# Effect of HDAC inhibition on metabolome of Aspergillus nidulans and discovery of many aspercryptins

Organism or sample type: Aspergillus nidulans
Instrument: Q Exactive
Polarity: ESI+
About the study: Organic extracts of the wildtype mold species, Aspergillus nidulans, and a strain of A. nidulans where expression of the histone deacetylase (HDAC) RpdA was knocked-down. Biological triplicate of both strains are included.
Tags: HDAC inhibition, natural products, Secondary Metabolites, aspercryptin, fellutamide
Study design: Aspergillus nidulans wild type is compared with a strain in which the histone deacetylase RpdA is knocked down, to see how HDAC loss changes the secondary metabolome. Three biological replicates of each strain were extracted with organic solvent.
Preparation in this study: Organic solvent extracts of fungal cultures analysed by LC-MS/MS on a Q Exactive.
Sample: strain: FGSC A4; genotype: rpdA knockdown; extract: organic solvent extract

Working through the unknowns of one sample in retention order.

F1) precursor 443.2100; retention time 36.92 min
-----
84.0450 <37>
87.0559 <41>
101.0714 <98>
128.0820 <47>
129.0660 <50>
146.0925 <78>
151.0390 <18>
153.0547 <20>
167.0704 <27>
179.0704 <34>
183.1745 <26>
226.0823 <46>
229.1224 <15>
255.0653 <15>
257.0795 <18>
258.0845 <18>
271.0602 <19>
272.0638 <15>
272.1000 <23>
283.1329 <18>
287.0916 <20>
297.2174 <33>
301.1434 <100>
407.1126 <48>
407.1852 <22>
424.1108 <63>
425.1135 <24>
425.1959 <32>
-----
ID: By mass alone: 146.0925 C5H12N3O2+, 129.0660 C5H9N2O2+, 128.0820 C5H10N3O+, 101.0714 C4H9N2O+, 87.0559 C3H7N2O+, 84.0450 C4H6NO+. Possible markers: 84.0450 (glutamate or glutamine fragment). No confident formula. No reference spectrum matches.

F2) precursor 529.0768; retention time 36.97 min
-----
211.1691 <1>
227.1639 <1>
228.1682 <1>
473.0865 <1>
485.0869 <11> = C27H17O9+
486.0916 <1>
501.0816 <31> = C27H17O10+
502.0848 <2>
511.0660 <4> = C28H15O10+
529.0765 <100> = C28H17O11+ (precursor)
-----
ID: Tentative composition C28H17O11+. Estimated probability 0.68.

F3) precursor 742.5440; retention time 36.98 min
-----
86.0970 <52> = C5H12N+
114.1280 <14> = C7H16N+
173.0922 <6> = C7H13N2O3+
179.0704 <10> = C10H11O3+
184.2060 <4> = C12H26N+
202.2165 <14> = C12H28NO+
256.1655 <11> = C12H22N3O3+
268.1654 <100>
286.1760 <32>
287.0547 <15>
298.2487 <22>
299.2328 <39>
316.2592 <27>
355.1970 <5>
382.2083 <4> = C17H28N5O5+
393.2135 <5> = C19H29N4O5+
399.2963 <11>
427.2913 <9>
439.1019 <7>
439.3641 <28>
440.3477 <31>
496.3125 <5>
541.3356 <5> = C25H45N6O7+
547.0872 <5>
553.4316 <4>
707.5065 <9> = C37H67N6O7+
724.5334 <10> = C37H70N7O7+
725.5164 <17> = C37H69N6O8+
-----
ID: [M+H]+ of C37H71N7O8; a weak lead is Aspercryptin A2, CCCCCCCCCCC(CO)NC(=O)C(CC(N)=O)NC(=O)C(CCCCCC)NC(=O)C(NC(=O)C(NC(=O)C(C)N)C(C)O)C(C)CC or something close to it. Estimated probability 0.51.
Ranked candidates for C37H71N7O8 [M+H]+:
- Aspercryptin A2, CCCCCCCCCCC(CO)NC(=O)C(CC(N)=O)NC(=O)C(CCCCCC)NC(=O)C(NC(=O)C(NC(=O)C(C)N)C(C)O)C(C)CC 41%
- none of these 59%

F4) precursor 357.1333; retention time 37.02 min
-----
69.0706 <3>
115.0393 <6> = C5H7O3+
123.0442 <9> = C7H7O2+
149.0234 <3>
151.0753 <54> = C9H11O2+
161.0960 <11> = C11H13O+
163.0753 <2>
165.0910 <3>
175.1118 <2>
176.1197 <5>
177.0910 <29> = C11H13O2+
179.0339 <3>
179.0703 <17> = C10H11O3+
189.0908 <2>
203.1066 <3>
229.0858 <7> = C14H13O3+
247.0964 <8> = C14H15O4+
249.1847 <56>
250.1881 <12>
271.0599 <25> = C15H11O5+
283.0600 <3>
289.0705 <4> = C15H13O6+
297.0756 <15> = C17H13O5+
311.1276 <2>
321.1120 <4> = C20H17O4+
339.1224 <100> = C20H19O5+
340.1258 <4>
357.1328 <4> = C20H21O6+ (precursor)
-----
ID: C20H21O6+; most likely C20H20O6 as [M+H]+. No structure assigned. Estimated probability 0.83.

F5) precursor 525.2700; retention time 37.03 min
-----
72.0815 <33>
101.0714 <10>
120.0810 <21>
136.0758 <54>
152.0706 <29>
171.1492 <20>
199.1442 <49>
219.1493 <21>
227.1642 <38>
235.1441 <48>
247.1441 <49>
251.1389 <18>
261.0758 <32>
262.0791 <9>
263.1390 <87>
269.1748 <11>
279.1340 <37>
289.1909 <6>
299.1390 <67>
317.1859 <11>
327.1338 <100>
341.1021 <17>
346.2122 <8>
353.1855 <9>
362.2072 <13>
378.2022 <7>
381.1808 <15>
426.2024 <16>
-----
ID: The ion at 263.1390 would be the monomer if this is a proton-bound dimer. By mass alone: 120.0810 C8H10N+, 101.0714 C4H9N2O+, 72.0815 C4H10N+. Possible markers: 120.0810 (phenylalanine immonium). No confident formula. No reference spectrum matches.

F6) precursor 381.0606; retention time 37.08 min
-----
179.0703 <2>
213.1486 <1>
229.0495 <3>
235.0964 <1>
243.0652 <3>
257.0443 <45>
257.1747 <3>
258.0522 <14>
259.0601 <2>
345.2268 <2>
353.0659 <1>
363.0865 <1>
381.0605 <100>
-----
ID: Formula candidates: C20H13O8+, score 0.87. Top candidate: [M+H]+ of C20H12O8. Assuming C20H13O8+: main product ions: 257.0443 C14H9O5+, 229.0495 C13H9O4+. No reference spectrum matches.

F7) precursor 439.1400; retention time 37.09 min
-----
109.0288 <17> = C6H5O2+
151.0390 <30> = C8H7O3+
165.0547 <4> = C9H9O3+
179.0704 <15> = C10H11O3+
207.0653 <9> = C11H11O4+
227.1642 <100>
228.1676 <15>
231.0653 <8> = C13H11O4+
245.0445 <27> = C13H9O5+
271.0965 <6> = C16H15O4+
273.0394 <6> = C14H9O6+
300.0993 <6>
315.0500 <8> = C16H11O7+
339.0865 <6> = C19H15O6+
357.0965 <6> = C19H17O7+
359.1277 <4> = C23H19O4+
365.1383 <7> = C22H21O5+
375.1224 <4> = C23H19O5+
383.1128 <7> = C21H19O7+
393.0968 <11> = C22H17O7+
393.1333 <16> = C23H21O6+
403.1177 <10> = C24H19O6+
407.0762 <26>
411.1077 <16> = C22H19O8+
411.1436 <6> = C23H23O7+
421.0922 <8>
421.1284 <33> = C24H21O7+
439.1388 <17> = C24H23O8+ (precursor)
-----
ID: C24H23O8+; most likely C24H22O8 as [M+H]+. No structure assigned. Estimated probability 0.75.

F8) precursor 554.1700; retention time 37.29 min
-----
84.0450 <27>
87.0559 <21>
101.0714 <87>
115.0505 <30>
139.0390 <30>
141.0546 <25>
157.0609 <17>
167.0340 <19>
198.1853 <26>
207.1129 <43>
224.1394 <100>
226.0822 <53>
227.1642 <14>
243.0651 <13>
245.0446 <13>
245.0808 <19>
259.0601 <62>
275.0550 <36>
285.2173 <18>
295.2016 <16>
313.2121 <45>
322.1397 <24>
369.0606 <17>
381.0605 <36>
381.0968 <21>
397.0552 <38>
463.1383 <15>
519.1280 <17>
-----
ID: By mass alone: 157.0609 C6H9N2O3+, 115.0505 C4H7N2O2+, 101.0714 C4H9N2O+, 87.0559 C3H7N2O+, 84.0450 C4H6NO+. Possible markers: 84.0450 (glutamate or glutamine fragment). No confident formula. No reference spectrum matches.

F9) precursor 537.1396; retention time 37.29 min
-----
123.0442 <9> = C7H7O2+
139.0390 <14> = C7H7O3+
141.0546 <21> = C7H9O3+
167.0339 <45> = C8H7O4+
167.0554 <11> = C5H11O6+
179.0703 <9> = C10H11O3+
243.0650 <12> = C14H11O4+
245.0445 <9> = C13H9O5+
245.0807 <10> = C14H13O4+
259.0600 <100> = C14H11O5+
260.0637 <22>
261.0759 <10> = C14H13O5+
273.0757 <16> = C15H13O5+
275.0548 <68> = C14H11O6+
277.0707 <8> = C14H13O6+
279.0498 <7> = C13H11O7+
299.0616 <38> = C9H15O11+
300.0617 <13>
313.0702 <9> = C17H13O6+
369.0604 <19> = C19H13O8+
381.0604 <40> = C20H13O8+
381.0966 <19> = C21H17O7+
397.0555 <27> = C20H13O9+
415.0364 <8>
463.1387 <17> = C26H23O8+
473.1234 <8> = C27H21O8+
491.1325 <9>
519.1279 <28> = C28H23O10+
-----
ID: C28H25O11+; most likely C28H24O11 as [M+H]+. No structure assigned. Estimated probability 0.86.

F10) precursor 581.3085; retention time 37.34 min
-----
72.0815 <16> = C4H10N+
109.0288 <11> = C6H5O2+
130.0653 <7> = C9H8N+
152.0706 <15> = C8H10NO2+
159.0917 <76> = C10H11N2+
171.1493 <10> = C9H19N2O+
199.1441 <14> = C10H19N2O2+
251.1389 <24> = C13H19N2O3+
258.1600 <15> = C15H20N3O+
279.1339 <86> = C14H19N2O4+
286.1549 <59> = C16H20N3O2+
333.1810 <13> = C18H25N2O4+
338.1498 <42>
340.2020 <8> = C20H26N3O2+
366.1448 <100>
378.2023 <36>
385.2234 <23> = C21H29N4O3+
395.0762 <24>
420.1920 <13> = C24H26N3O4+
465.2133 <74> = C25H29N4O5+
481.0767 <32>
519.2597 <10> = C29H35N4O5+
520.2921 <10> = C29H38N5O4+
531.0927 <10>
532.0949 <7>
533.1071 <7>
536.2873 <11> = C29H38N5O5+
564.2816 <28> = C30H38N5O6+
-----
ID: C30H41N6O6+; most likely C30H37N5O6 as [M+NH4]+. No structure assigned. Likely class: Carboxylic acids and derivatives. Estimated probability 0.85.

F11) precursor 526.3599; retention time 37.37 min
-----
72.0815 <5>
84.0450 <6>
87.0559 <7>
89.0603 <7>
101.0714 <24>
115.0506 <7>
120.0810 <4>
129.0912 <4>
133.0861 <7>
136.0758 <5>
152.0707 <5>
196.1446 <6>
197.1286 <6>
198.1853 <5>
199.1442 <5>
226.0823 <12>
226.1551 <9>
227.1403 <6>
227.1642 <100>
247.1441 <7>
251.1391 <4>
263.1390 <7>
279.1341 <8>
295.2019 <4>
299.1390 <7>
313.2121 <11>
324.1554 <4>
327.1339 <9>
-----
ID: By mass alone: 115.0506 C4H7N2O2+, 101.0714 C4H9N2O+, 89.0603 C4H9O2+, 87.0559 C3H7N2O+, 84.0450 C4H6NO+, 72.0815 C4H10N+. Formula candidates: C26H48N5O6+, score 0.15. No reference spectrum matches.

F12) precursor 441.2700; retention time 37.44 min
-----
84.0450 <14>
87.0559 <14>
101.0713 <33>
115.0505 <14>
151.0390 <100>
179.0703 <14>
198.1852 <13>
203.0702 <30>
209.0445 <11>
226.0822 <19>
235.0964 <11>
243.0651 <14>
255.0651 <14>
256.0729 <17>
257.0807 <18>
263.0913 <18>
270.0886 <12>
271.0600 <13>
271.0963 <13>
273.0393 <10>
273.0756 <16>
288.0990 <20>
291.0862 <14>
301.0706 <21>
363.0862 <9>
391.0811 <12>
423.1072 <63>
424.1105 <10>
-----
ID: By mass alone: 115.0505 C4H7N2O2+, 101.0713 C4H9N2O+, 87.0559 C3H7N2O+, 84.0450 C4H6NO+. No confident formula. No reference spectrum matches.

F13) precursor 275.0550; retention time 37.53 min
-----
67.0551 <2>
81.0705 <5>
95.0861 <3>
99.0445 <2>
119.0858 <3>
121.1015 <3>
123.0443 <2>
123.1171 <7>
133.1014 <2>
141.1275 <3>
147.1169 <2>
161.1325 <6>
164.0424 <2>
175.1483 <4>
201.0547 <7> = C12H9O3+
203.1432 <3>
215.1796 <4>
221.1537 <6>
229.0496 <96> = C13H9O4+
230.0529 <5>
239.1642 <3>
244.0367 <3>
247.0601 <41> = C13H11O5+
248.0635 <2>
256.0686 <10>
257.0823 <2>
257.1899 <3>
275.0550 <100> = C14H11O6+ (precursor)
-----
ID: C14H11O6+; most likely C14H10O6 as [M+H]+. No structure assigned. Estimated probability 0.81.

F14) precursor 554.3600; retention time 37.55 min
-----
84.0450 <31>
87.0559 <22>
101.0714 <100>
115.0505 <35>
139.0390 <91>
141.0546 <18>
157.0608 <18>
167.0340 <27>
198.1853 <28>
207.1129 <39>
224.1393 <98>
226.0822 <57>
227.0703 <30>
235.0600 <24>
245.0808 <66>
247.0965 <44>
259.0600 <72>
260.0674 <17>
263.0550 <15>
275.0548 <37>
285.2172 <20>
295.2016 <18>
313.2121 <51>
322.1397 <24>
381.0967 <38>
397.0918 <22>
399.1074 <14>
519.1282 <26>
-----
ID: By mass alone: 157.0608 C6H9N2O3+, 115.0505 C4H7N2O2+, 101.0714 C4H9N2O+, 87.0559 C3H7N2O+, 84.0450 C4H6NO+. Possible markers: 84.0450 (glutamate or glutamine fragment). No confident formula. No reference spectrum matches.

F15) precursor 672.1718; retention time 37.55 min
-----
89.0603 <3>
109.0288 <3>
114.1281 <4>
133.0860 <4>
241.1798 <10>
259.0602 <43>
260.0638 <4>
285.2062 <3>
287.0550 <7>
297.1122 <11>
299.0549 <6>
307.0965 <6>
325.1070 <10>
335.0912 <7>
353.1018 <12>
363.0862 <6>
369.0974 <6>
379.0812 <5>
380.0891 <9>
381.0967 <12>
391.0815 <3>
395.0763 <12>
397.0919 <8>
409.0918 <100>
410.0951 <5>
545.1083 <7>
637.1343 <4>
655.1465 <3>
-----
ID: Formula candidates: C35H30NO13+, score 0.54. Assuming C35H30NO13+: fragment formulas: 545.1083 C29H21O11+, 409.0918 C22H17O8+, 397.0919 C21H17O8+, 395.0763 C21H15O8+, 381.0967 C21H17O7+, 379.0812 C21H15O7+, 369.0974 C20H17O7+, 363.0862 C21H15O6+, 353.1018 C20H17O6+, 335.0912 C20H15O5+, 325.1070 C19H17O5+, 307.0965 C19H15O4+, 299.0549 C16H11O6+, 297.1122 C18H17O4+, 287.0550 C15H11O6+, 259.0602 C14H11O5+. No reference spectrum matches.
